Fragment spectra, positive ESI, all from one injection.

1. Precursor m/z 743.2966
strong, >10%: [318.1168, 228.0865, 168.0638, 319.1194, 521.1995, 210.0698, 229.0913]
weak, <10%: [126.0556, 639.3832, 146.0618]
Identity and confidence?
Fragments with one fitting formula: 126.0556 C6H8NO2+. No formula scored well. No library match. Elutes at 148 s.

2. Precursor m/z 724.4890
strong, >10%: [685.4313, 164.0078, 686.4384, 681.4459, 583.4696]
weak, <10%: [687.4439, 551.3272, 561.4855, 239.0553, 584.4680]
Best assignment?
Best ion formula, uncertain: C38H72NNaO8P+. Much of the strong signal is not assigned to this ion. Elutes at 583 s.

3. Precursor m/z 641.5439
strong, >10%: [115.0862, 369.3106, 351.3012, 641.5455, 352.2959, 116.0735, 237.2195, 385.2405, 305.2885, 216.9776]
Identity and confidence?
Fragments with one fitting formula: 115.0862 C5H11N2O+. No formula scored well. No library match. Elutes at 516 s.

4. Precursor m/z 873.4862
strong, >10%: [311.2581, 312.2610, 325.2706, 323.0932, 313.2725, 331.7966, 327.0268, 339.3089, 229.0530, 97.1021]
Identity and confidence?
Best ion formula, uncertain: C41H79O15P2+. Elutes at 560 s.
Annotated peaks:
  325.2706: C20H37O3+
  323.0932: C16H21O3P2+
  313.2725: C19H37O3+
  311.2581: C19H35O3+
  97.1021: C7H13+
Possible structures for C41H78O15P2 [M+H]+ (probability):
  CCCCCCC=CCCCCCCCC(=O)OCC(O)COP(=O)(O)OCC(O)COP(=O)(O)OCC(O)COC(=O)CCCCCCCC=CCCCCCC 0.20
  CCCCCCCCC=CCCCCCC(=O)OCC(O)COP(=O)(O)OCC(O)COP(=O)(O)OCC(O)COC(=O)CCCCCC=CCCCCCCCC 0.05
  CCCC=CCC=CCCCCCCCC(=O)OCC(O)COP(=O)(O)OCC(O)COP(=O)(O)OCC(O)COC(=O)CCCCCCCCCCCCCCC 0.03
  something else 0.72

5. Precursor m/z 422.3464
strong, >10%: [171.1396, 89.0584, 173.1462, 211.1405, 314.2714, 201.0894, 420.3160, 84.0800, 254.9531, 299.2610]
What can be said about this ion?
Fragments with one fitting formula: 89.0584 C4H9O2+, 84.0800 C5H10N+. Possible markers: 89.0584 (polyethylene glycol unit), 84.0800 (lysine or pipecolate immonium). No formula scored well. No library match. Elutes at 515 s.

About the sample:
Study organism: Homo sapiens
Mass spectrometer: maXis
Preparation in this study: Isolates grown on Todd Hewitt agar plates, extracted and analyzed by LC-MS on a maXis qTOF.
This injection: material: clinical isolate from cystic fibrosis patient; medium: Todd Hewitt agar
Study: CF Strains Todd Hewitt Agar
